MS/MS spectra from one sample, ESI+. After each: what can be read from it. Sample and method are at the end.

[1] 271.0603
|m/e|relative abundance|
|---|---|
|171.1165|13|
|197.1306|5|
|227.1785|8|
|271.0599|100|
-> Tentative composition C15H11O5+. This scan alone may not settle the call. Eluted at 12.5 min.

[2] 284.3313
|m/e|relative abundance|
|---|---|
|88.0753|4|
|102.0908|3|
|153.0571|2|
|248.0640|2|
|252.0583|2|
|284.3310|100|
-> Tentative composition C19H42N+. Eluted at 14.8 min.

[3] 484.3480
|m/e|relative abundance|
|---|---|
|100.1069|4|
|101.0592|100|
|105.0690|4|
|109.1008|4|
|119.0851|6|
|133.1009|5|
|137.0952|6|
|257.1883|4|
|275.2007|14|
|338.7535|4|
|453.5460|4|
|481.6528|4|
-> Candidate ion formulas, none certain: C23H50NO9+ (score 0.61, explains 55%). Top candidate: [M+NH4]+ of C23H46O9. Under C23H50NO9+: fragments: 137.0952 C9H13O+, 133.1009 C10H13+, 119.0851 C9H11+, 109.1008 C8H13+, 101.0592 C5H9O2+. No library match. Eluted at 13.9 min.

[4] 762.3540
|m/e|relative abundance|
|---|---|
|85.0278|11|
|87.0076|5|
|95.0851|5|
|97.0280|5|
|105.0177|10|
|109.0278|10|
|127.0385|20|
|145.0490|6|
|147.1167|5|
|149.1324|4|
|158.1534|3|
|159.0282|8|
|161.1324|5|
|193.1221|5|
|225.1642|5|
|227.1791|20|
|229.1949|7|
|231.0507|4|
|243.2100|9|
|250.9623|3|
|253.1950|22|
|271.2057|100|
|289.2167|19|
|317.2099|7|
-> Likely formula C35H52O17 ([M+NH4]+, ion C35H56NO17+). Eluted at 11.4 min.

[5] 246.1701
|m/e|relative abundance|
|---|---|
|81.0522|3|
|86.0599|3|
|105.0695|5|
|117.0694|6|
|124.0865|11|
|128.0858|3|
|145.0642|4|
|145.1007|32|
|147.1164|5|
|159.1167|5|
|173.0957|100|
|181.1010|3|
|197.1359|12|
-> Small ions: 124.0865 C6H10N3+. Candidate ion formulas, none certain: C12H24NO4+ (score 0.13, explains 41%). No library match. Eluted at 10.3 min.

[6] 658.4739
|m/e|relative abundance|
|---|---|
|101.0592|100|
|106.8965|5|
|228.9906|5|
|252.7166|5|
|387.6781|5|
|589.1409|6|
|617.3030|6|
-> Small ions: 101.0592 C5H9O2+. Candidate ion formulas, none certain: C32H68NO12+ (score 0.20, explains 42%). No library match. Eluted at 15.6 min.

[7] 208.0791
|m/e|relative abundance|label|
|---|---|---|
|151.8410|4||
|152.0158|100|C7H6NOS+|
|166.0684|4||
|173.5001|16||
|173.5173|15||
|173.5336|4||
|193.6232|4||
-> Likely formula C11H13NOS ([M+H]+, ion C11H14NOS+). (p = 0.89). Eluted at 13.6 min.
Ranked candidates for C11H13NOS [M+H]+: 2-Butyl-1-2-benzisothiazolin-3-one, CCCCn1sc2ccccc2c1=O (29%); something else (71%)

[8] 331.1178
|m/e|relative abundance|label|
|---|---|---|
|148.1827|3||
|155.0705|6|C8H11O3+|
|165.0544|100|C9H9O3+|
|173.4987|11||
|173.5178|11||
-> Composition C18H19O6+; not identified further. (p = 0.93). Eluted at 11.8 min.
Ranked candidates for C18H18O6 [M+H]+: Veratril, COc1ccc(C(=O)C(=O)c2ccc(OC)c(OC)c2)cc1OC (37%); something else (63%)

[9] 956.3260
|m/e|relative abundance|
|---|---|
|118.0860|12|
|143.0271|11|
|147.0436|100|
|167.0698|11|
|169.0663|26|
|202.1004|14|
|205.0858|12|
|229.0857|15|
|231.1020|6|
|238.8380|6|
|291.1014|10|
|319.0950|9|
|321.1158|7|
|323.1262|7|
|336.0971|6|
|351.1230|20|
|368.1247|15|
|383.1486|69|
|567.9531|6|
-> Small ions: 167.0698 C9H11O3+, 118.0860 C5H12NO2+. No confident formula. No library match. Eluted at 10.6 min.

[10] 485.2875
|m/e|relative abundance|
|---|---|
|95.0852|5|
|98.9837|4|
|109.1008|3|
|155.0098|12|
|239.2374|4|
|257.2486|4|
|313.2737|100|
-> A weak lead: LPG 16:0, C22H45O9P, [M+H]+. Eluted at 13.6 min.

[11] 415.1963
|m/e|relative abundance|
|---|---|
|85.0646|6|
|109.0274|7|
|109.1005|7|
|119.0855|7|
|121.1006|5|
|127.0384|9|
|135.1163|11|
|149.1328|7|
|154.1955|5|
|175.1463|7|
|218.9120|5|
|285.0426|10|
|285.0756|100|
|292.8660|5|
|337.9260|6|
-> Small ions: 135.1163 C10H15+, 127.0384 C6H7O3+, 121.1006 C9H13+, 119.0855 C9H11+, 109.1005 C8H13+, 85.0646 C5H9O+. No confident formula. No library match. Eluted at 10.4 min.

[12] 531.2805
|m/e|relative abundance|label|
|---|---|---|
|81.0692|3||
|85.0281|4|C4H5O2+|
|95.0851|10|C7H11+|
|99.0802|4||
|103.0392|4||
|107.0851|11|C8H11+|
|109.0280|12|C6H5O2+|
|109.0649|4||
|109.1007|47|C8H13+|
|113.0593|7|C6H9O2+|
|117.0541|48|C5H9O3+|
|119.0851|27|C9H11+|
|121.1005|11|C9H13+|
|123.0799|6|C8H11O+|
|123.1167|5|C9H15+|
|127.0384|19|C6H7O3+|
|133.1006|18|C10H13+|
|135.1163|85|C10H15+|
|137.0957|14|C9H13O+|
|141.0542|100|C7H9O3+|
|145.0499|5|C6H9O4+|
|149.1317|7|C11H17+|
|151.1476|9|C11H19+|
|153.1263|4|C10H17O+|
|159.0650|12|C7H11O4+|
|165.1635|4||
|175.1478|73|C13H19+|
|193.1583|77|C13H21O+|
|211.1690|26|C13H23O2+|
|243.2113|4||
|253.1941|5|C19H25+|
|255.2091|6|C19H27+|
|273.2198|3||
|283.0964|7|C17H15O4+|
|304.0648|4||
|409.2398|4||
-> Likely formula C26H42O11 ([M+H]+, ion C26H43O11+). (p = 0.85). Eluted at 10.9 min.
Ranked candidates for C26H42O11 [M+H]+: COC(=O)CC(C)(O)CC(=O)OC1C(O)C(CO)OC(OC(C)CCC2C(C)=CC(=O)CC2(C)C)C1O (in silico) (12%); something else (88%)

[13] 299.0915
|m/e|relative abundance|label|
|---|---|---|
|81.0701|3||
|81.0773|4||
|95.0852|6||
|107.0849|8||
|121.1010|4||
|122.0074|4||
|133.1003|5||
|145.1007|14||
|147.1157|5||
|157.1011|11||
|159.1167|10||
|161.1322|5||
|169.1011|10|C13H13+|
|171.1163|11||
|183.1162|6|C14H15+|
|185.1336|5||
|197.1319|16||
|199.1485|5||
|211.1477|15||
|225.1632|10||
|253.1944|34||
|256.0723|20|C15H12O4+•|
|281.2262|7||
|284.0677|100|C16H12O5+•|
|299.0910|56|precursor|
-> Likely formula C17H14O5 ([M+H]+, ion C17H15O5+). (p = 0.86). Eluted at 11.2 min.

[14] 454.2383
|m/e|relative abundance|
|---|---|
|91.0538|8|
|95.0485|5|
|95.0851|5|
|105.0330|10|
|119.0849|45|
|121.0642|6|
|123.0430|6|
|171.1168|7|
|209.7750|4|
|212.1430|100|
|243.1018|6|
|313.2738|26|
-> Small ions: 121.0642 C8H9O+, 119.0849 C9H11+, 95.0485 C6H7O+, 91.0538 C7H7+. No confident formula. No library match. Eluted at 16.0 min.

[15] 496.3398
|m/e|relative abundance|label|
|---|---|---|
|103.3630|5||
|104.1063|32|C5H14NO+|
|118.6514|5||
|130.4952|4||
|160.7661|4||
|173.5023|25||
|173.5204|7||
|184.0727|100|C5H15NO4P+|
-> Composition C24H51NO7P+; not identified further. Likely class: Glycerophospholipids. (p = 1.00). Eluted at 16.7 min.

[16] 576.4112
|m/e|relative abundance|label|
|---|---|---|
|81.0694|7|C6H9+|
|87.0434|10|C4H7O2+|
|89.0592|76|C4H9O2+|
|121.0643|43|C8H9O+|
|123.1162|7|C9H15+|
|124.1193|7||
|133.0854|72|C6H13O3+|
|147.0798|29|C10H11O+|
|165.0905|38|C10H13O2+|
|177.1114|10|C8H17O4+|
|233.1896|100|C16H25O+|
|277.2159|92|C18H29O2+|
|320.7347|6||
|439.2664|6||
|557.0505|6||
-> [M+NH4]+ of C30H54O9; a weak lead is CCCCCCCCc1ccc(OCCOCCOCCOCCOCCOCCOCCOCCO)cc1 or something close to it. Likely class: Benzene and substituted derivatives. (p = 0.51). Eluted at 16.1 min.
Ranked candidates for C30H54O9 [M+NH4]+: Anapoe-X-114, CC(C)(C)CC(C)(C)c1ccc(OCCOCCOCCOCCOCCOCCOCCOCCO)cc1 (30%); CCCCCCCCc1ccc(OCCOCCOCCOCCOCCOCCOCCOCCO)cc1 (11%); something else (59%)

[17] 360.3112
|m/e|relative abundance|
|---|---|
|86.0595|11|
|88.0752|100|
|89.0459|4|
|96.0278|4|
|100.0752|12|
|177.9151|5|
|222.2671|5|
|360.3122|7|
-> Small ions: 100.0752 C5H10NO+, 88.0752 C4H10NO+, 86.0595 C4H8NO+. Candidate ion formulas, none certain: C20H42NO4+ (score 0.72, explains 67%). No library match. Eluted at 13.1 min.

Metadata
Organism: Sorghum bicolor
Instrument: Orbitrap Fusion
Run details: method: HSS T3 reversed-phase LC, positive ESI, Orbitrap Fusion; material: root; strain: accession PI29
Study: Sorghum Root Metabolomics
Keywords: Sorghum, root, plant
